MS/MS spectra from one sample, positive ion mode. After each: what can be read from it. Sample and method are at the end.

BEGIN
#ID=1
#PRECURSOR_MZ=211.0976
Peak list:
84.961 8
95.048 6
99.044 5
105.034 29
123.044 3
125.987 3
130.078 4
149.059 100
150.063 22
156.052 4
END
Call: Tentatively 2-(2-Hydroxyethoxy)ethyl benzoate, O=C(OCCOCCO)c1ccccc1 (C11H14O4, [M+H]+). Likely class: Benzene and substituted derivatives. Elutes at 757 s.
Chance of each structure for C11H14O4 [M+H]+: 2-(2-Hydroxyethoxy)ethyl benzoate, O=C(OCCOCCO)c1ccccc1 62% | other 38%
Assigned peaks: 95.048 = C6H7O+ (loss of C5H8O3) | 99.044 = C5H7O2+ (loss of C6H8O2) | 105.034 = C7H5O+ (loss of C4H10O3) | 149.059 = C9H9O2+ (loss of C2H6O2)

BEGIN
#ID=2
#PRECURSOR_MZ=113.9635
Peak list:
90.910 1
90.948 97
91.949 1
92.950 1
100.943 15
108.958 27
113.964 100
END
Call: Reads as inorganic or metal-containing ion. Elutes at 668 s.

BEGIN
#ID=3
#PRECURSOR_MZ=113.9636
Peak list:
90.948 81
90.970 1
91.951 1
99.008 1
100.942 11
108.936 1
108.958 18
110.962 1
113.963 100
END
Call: Reads as inorganic or metal-containing ion. Elutes at 669 s.

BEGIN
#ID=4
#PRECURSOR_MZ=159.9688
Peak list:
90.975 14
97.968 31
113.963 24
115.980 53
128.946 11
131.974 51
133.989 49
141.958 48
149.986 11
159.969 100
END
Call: Reads as inorganic or metal-containing ion. Elutes at 667 s.

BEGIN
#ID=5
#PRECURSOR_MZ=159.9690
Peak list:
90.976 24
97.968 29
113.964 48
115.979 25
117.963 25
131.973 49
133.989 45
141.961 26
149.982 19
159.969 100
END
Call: Reads as inorganic or metal-containing ion. Elutes at 667 s.

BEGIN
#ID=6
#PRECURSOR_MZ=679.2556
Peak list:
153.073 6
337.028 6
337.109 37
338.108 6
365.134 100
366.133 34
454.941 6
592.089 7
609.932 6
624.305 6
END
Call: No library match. Candidate ion formulas, none certain: C28H43N2O17+ 0.09. Elutes at 700 s.

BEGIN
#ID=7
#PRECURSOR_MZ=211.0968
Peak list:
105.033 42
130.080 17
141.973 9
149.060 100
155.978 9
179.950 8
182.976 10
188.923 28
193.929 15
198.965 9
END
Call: Tentatively 2-(2-Hydroxyethoxy)ethyl benzoate, O=C(OCCOCCO)c1ccccc1 (C11H14O4, [M+H]+). Elutes at 683 s.
Chance of each structure for C11H14O4 [M+H]+: 2-(2-Hydroxyethoxy)ethyl benzoate, O=C(OCCOCCO)c1ccccc1 54% | other 46%
Assigned peaks: 105.033 = C7H5O+ (loss of C4H10O3) | 149.060 = C9H9O2+ (loss of C2H6O2)

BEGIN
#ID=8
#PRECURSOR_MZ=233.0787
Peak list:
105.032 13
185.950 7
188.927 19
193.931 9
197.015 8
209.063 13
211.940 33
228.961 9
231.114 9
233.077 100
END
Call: Tentative composition C11H14NaO4+. Another ion of the same compound would help confirm this. Elutes at 673 s.

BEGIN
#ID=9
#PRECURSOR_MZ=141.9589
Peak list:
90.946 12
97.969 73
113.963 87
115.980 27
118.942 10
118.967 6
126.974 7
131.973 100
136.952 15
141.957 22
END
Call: Reads as inorganic or metal-containing ion. Elutes at 671 s.

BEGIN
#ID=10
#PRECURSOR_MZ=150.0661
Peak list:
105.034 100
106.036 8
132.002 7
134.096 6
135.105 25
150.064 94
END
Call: The ion is C7H8N3O+. This scan alone may not settle the call. Elutes at 742 s.

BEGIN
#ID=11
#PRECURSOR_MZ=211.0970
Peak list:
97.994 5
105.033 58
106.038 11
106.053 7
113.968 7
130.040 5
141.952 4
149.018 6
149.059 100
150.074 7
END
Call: [M+H]+ of C11H14O4, probably 2-(2-Hydroxyethoxy)ethyl benzoate, O=C(OCCOCCO)c1ccccc1. Likely class: Benzene and substituted derivatives. This scan alone may not settle the call. Elutes at 743 s.
Chance of each structure for C11H14O4 [M+H]+: 2-(2-Hydroxyethoxy)ethyl benzoate, O=C(OCCOCCO)c1ccccc1 72% | other 28%
Assigned peaks: 105.033 = C7H5O+ benzoyl | 149.059 = C9H9O2+ (loss of C2H6O2)

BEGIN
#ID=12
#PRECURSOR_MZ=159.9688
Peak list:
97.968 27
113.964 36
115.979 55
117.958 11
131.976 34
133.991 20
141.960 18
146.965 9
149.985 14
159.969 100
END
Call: Reads as inorganic or metal-containing ion. Elutes at 669 s.

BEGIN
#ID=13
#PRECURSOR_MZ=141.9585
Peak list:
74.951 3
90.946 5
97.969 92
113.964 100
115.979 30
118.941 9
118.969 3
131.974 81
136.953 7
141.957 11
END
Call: Reads as inorganic or metal-containing ion. Elutes at 668 s.

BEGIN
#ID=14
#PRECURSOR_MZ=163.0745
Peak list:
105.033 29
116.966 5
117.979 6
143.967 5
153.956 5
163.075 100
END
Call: Tentative composition C10H11O2+. Elutes at 772 s.
Chance of each structure for C10H10O2 [M+H]+: Benzoylacetone, CC(=O)CC(=O)c1ccccc1 30% | other 70%
Assigned peaks: 105.033 = C7H5O+ (loss of C3H6O) | 163.075 = precursor

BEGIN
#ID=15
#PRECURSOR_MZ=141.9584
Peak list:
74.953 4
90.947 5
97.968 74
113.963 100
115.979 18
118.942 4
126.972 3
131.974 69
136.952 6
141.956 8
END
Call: Reads as inorganic or metal-containing ion. Elutes at 669 s.

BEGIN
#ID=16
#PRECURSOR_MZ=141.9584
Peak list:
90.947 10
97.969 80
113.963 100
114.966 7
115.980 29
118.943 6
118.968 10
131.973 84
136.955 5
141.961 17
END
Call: Reads as inorganic or metal-containing ion. Elutes at 667 s.

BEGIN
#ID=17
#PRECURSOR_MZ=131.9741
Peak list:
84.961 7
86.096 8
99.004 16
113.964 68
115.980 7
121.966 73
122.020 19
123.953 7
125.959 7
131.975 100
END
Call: Reads as inorganic or metal-containing ion. Elutes at 669 s.

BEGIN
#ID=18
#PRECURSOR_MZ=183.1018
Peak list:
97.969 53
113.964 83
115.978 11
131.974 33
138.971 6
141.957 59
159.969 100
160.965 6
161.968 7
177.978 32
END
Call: Reads as inorganic or metal-containing ion. Elutes at 701 s.

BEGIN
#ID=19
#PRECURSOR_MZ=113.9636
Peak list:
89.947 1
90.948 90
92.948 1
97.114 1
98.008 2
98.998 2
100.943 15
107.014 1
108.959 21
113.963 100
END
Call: Reads as inorganic or metal-containing ion. Elutes at 667 s.

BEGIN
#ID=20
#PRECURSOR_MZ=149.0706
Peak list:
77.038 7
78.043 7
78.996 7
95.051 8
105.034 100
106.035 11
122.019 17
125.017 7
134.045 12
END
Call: Likely formula C8H8N2O ([M+H]+, ion C8H9N2O+). This scan alone may not settle the call. Elutes at 747 s.
Assigned peaks: 77.038 = C6H5+ (loss of C2H4N2O) | 105.034 = C7H5O+ (loss of CH4N2)

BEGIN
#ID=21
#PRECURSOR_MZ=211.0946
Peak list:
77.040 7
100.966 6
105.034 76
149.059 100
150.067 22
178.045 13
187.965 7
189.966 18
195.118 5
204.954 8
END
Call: Tentative composition C9H16NaO4+. The call may need more than this one scan. Elutes at 761 s.

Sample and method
Organism: Homo sapiens
Mass spectrometer: maXis
This injection: material: feces
Data set: Danone fermentation study
